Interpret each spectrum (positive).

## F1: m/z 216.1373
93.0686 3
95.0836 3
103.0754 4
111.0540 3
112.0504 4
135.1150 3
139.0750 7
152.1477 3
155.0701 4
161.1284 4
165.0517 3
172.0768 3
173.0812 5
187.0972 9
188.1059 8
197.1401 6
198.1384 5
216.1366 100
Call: Ion formula probably C14H18NO+. RT 5.0 min.

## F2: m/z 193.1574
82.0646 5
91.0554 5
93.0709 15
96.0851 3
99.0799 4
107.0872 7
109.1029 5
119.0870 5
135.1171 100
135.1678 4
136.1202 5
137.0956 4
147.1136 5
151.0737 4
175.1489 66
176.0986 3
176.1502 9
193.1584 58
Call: Likely formula C13H20O ([M+H]+, ion C13H21O+). This scan alone may not settle the call. RT 4.9 min.
Ranked candidates for C13H20O [M+H]+: Ionone, CC(=O)C=CC1C(C)=CCCC1(C)C 0.09; 1-(3-methyl-6-prop-1-en-2-ylcyclohex-2-en-1-yl)propan-2-one, C=C(C)C1CCC(C)=CC1CC(C)=O 0.05; pseudoionone, CC(=O)C=CC=C(C)CCC=C(C)C 0.03; none of these 0.83

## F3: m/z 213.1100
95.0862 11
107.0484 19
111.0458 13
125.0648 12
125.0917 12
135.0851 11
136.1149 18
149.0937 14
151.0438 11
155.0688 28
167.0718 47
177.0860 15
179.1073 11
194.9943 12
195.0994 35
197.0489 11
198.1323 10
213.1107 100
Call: Ion formula probably C9H18NaO4+. This spectrum alone may not be enough to confirm it. RT 2.1 min.

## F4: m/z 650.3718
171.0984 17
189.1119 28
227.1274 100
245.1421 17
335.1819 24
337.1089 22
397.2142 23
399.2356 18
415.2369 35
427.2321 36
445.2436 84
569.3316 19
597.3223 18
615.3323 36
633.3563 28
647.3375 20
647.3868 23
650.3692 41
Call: Precursor loses H2O + NH3 to 615.3323. RT 5.2 min.

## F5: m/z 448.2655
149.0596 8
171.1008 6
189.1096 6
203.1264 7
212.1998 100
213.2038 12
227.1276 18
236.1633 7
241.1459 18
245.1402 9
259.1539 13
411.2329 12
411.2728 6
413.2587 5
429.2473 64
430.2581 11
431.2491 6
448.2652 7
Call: Formula candidates: C20H38N3O8+, score 0.36; C25H38NO6+, score 0.33. RT 4.8 min.

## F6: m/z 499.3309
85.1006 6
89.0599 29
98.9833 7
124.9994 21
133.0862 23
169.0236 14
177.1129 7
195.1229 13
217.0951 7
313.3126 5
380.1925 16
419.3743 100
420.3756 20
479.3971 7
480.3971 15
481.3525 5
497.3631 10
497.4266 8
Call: Formula candidates: C24H53O6P2+, score 0.16. Precursor loses SO3 to 419.3743. Small ions: 133.0862 C6H13O3+, 89.0599 C4H9O2+, 85.1006 C6H13+. Often a marker: 133.0862 (polyethylene glycol unit), 89.0599 (polyethylene glycol unit); isomers are possible. RT 7.8 min.

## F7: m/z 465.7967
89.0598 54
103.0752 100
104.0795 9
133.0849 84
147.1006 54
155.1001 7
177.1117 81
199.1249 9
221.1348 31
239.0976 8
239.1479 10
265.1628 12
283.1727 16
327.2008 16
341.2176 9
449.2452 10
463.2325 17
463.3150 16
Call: Small ions: 89.0598 C4H9O2+. Often a marker: 89.0598 (polyethylene glycol unit); isomers are possible. RT 3.7 min.

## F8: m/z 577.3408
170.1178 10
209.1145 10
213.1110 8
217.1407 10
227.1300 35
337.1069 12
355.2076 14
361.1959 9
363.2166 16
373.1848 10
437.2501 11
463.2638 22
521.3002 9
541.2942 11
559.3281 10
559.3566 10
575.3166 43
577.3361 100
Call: Precursor loses H2O to 559.3281. Small ions: 170.1178 C9H16NO2+. RT 5.1 min.

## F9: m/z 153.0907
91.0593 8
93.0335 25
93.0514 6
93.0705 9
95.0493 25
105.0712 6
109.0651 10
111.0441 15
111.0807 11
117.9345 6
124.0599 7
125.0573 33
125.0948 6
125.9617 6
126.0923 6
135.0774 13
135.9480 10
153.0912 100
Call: Composition C9H13O2+; not identified further. RT 2.4 min.

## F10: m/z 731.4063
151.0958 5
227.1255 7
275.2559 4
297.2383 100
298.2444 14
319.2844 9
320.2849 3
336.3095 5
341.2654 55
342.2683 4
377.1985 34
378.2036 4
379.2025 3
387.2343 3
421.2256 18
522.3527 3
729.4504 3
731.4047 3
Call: Ion formula probably C32H68NaO12S2+. This scan alone may not settle the call. RT 5.9 min.
Ranked candidates for C16H34O6S [2M+Na]+: 2-(2-dodecoxyethoxy)ethyl hydrogen sulfate, CCCCCCCCCCCCOCCOCCOS(=O)(=O)O 0.30; none of these 0.70

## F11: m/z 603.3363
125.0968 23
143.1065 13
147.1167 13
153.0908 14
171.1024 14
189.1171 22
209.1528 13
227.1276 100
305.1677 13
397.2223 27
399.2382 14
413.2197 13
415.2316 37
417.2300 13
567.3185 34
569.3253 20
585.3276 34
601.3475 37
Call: Ion formula probably C30H51O12+. RT 5.2 min.

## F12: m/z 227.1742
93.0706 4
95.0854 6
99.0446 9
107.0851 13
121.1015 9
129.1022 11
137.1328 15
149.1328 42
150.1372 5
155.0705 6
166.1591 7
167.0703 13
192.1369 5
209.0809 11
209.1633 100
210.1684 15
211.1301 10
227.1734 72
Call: Main product ions: 209.1633 C12H21N2O+, 149.1328 C11H17+, 137.1328 C10H17+, 107.0851 C8H11+. Ion formula probably C12H23N2O2+. RT 2.4 min.

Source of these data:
Organism listed for the study: Homo sapiens
Instrument: maXis
Preparation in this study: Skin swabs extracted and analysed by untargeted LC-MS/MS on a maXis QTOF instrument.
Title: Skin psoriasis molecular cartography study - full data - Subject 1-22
